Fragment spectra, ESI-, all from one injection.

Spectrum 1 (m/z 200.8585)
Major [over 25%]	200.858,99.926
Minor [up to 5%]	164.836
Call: Reads as inorganic or metal-containing ion. Confidence 0.80. Retention time: 6.7 min. CE 30.

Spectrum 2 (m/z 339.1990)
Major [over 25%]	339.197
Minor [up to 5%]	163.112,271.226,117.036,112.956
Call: Tentative composition C19H31O3S-. A better scan would help confirm this. Confidence 0.79. Retention time: 6.8 min. CE 30.

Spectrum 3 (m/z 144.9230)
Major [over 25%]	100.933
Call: Reads as inorganic or metal-containing ion. A better scan would help confirm this. Confidence 0.78. Retention time: 6.8 min. CE 30.

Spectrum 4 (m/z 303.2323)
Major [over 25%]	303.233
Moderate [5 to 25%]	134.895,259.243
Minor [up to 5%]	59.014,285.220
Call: Neutral losses: CO2 to 259.243. The ion is C20H31O2-. Retention time: 6.8 min. CE 30.

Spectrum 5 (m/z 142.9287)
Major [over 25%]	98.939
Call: Reads as inorganic or metal-containing ion. A better scan would help confirm this. Confidence 0.78. Retention time: 6.8 min. CE 30.

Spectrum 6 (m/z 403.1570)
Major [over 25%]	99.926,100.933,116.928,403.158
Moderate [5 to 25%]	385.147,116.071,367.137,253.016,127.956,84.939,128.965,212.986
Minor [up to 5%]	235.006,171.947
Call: Likely iron adduct ion: FeC18H34NO3Cl-. Confidence 0.53. Retention time: 6.8 min. CE 30.

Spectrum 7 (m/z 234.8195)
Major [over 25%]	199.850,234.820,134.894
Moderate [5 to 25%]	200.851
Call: Reads as inorganic or metal-containing ion. Confidence 0.80. Retention time: 6.8 min. CE 30.

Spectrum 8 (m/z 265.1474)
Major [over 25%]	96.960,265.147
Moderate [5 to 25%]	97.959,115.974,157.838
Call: Likely formula C12H26O4S ([M-H]-, ion C12H25O4S-). Confidence 0.88. Retention time: 6.8 min. CE 30.
Candidates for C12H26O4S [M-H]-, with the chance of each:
- Dodecyl sulfate, CCCCCCCCCCCCOS(=O)(=O)O, p=30%
- dodecan-5-yl hydrogen sulfate, CCCCCCCC(CCCC)OS(=O)(=O)O, p=3%
- none of these, p=67%

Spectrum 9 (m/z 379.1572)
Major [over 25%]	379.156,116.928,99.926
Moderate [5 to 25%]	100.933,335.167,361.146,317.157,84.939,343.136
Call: Reads as metal adduct ion. Confidence 0.55. Retention time: 6.8 min. CE 30.

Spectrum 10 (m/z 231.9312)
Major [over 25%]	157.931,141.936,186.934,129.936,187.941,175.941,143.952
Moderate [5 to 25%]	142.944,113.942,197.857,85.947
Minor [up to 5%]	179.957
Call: Reads as inorganic or metal-containing ion. Confidence 0.80. Retention time: 6.8 min. CE 30.

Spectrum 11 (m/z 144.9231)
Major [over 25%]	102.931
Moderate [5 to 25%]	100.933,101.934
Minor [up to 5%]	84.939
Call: Reads as inorganic or metal-containing ion. Confidence 0.80. Retention time: 6.8 min. CE 30.

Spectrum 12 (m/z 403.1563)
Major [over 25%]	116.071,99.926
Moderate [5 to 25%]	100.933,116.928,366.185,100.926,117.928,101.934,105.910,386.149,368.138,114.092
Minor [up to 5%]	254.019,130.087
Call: Formula: undetermined. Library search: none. Retention time: 6.8 min. CE 30.

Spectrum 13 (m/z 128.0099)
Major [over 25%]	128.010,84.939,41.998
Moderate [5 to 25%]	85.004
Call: Neutral losses: HNCO to 85.004. Fragments: 85.004 C2HN2O2-, 41.998 CNO-. The ion is C3H2N3O3-. Retention time: 6.8 min. CE 30.

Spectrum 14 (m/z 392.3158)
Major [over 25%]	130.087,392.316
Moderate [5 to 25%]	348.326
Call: Probably FA 18:2 amide of leucine, C24H43NO3, as [M-H]-. Confidence 0.78. Retention time: 6.8 min. CE 30.

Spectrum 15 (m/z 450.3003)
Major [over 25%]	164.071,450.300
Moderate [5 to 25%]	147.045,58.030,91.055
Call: Tentatively the lipid FA 20:4 amide of phenylalanine (C29H41NO3, [M-H]-). Confidence 0.61. Retention time: 6.8 min. CE 30.

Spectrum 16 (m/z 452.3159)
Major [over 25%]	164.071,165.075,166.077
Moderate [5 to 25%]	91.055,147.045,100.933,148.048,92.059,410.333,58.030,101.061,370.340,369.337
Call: Formula: undetermined. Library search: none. Retention time: 6.8 min. CE 30.

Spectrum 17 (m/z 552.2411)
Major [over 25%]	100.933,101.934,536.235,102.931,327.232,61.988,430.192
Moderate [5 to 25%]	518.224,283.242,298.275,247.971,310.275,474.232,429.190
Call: Formula: undetermined. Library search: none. Retention time: 6.8 min. CE 30.

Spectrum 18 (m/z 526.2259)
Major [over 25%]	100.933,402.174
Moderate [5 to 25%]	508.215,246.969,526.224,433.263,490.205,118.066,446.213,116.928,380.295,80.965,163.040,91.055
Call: Neutral losses: H2O to 508.215. Formula: undetermined. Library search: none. Retention time: 6.8 min. CE 30.

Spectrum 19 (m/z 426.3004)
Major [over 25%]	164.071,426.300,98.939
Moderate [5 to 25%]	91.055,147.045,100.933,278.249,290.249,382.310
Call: Tentatively the lipid FA 18:2 amide of phenylalanine (C27H41NO3, [M-H]-). Confidence 0.59. Retention time: 6.9 min. CE 30.

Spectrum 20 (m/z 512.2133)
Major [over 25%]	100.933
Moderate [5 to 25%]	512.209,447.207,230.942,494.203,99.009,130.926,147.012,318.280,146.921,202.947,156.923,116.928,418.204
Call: Neutral losses: H2O to 494.203. Formula: undetermined. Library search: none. Retention time: 6.9 min. CE 30.

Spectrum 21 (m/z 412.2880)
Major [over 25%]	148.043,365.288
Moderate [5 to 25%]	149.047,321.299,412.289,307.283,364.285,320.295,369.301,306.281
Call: Neutral losses: CH4S to 364.285. Tentatively the lipid FA 18:1 amide of methionine (C23H43NO3S, [M-H]-). Confidence 0.53. Retention time: 6.9 min. CE 30.

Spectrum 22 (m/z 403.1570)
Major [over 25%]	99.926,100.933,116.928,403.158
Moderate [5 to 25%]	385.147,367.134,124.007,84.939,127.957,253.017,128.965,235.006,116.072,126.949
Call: Likely iron adduct ion: FeC18H34NO3Cl-. Confidence 0.53. Retention time: 6.9 min. CE 30.

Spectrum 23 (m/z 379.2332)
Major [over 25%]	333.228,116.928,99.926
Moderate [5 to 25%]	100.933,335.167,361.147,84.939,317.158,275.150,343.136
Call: Neutral losses: CH2O2 to 333.228. Tentative composition C18H35O8-. Another ion of the same compound would help confirm this. Retention time: 6.9 min. CE 30.

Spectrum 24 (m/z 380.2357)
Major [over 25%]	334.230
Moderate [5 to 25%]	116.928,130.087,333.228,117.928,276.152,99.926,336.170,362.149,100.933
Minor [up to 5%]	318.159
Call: Neutral losses: CH2O2 to 334.230. Formula: undetermined. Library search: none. Retention time: 6.9 min. CE 30.

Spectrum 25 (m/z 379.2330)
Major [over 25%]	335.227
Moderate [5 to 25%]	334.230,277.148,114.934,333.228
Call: Tentative composition C18H35O8-. Another ion of the same compound would help confirm this. Much of the strong signal is not assigned to this ion. Retention time: 6.9 min. CE 30.

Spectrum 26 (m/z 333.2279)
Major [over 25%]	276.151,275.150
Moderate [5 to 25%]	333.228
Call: The ion is C17H33O6-. A better scan would help confirm this. Much of the strong signal is not assigned to this ion. Retention time: 6.9 min. CE 30.

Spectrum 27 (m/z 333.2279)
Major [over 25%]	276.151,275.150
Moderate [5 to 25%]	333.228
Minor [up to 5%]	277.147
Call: The ion is C17H33O6-. A better scan would help confirm this. Much of the strong signal is not assigned to this ion. Retention time: 6.9 min. CE 30.

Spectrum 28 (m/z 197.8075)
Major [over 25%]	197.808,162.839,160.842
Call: Reads as inorganic or metal-containing ion. Confidence 0.65. Retention time: 6.9 min. CE 30.

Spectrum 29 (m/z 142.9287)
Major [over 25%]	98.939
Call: Reads as inorganic or metal-containing ion. A better scan would help confirm this. Confidence 0.78. Retention time: 6.9 min. CE 30.

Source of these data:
Species: Mus musculus
Acquired on: Thermo Orbitrap Exploris 120
Study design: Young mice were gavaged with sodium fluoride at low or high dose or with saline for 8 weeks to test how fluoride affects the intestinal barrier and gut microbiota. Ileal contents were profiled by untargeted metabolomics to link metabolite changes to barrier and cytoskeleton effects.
Sample metadata: material: ileal contents; treatment: saline control (gavage); dose: 0 mg/kg; strain: C57BL/6J; extract: 80% methanol-water; time: 8 weeks
Data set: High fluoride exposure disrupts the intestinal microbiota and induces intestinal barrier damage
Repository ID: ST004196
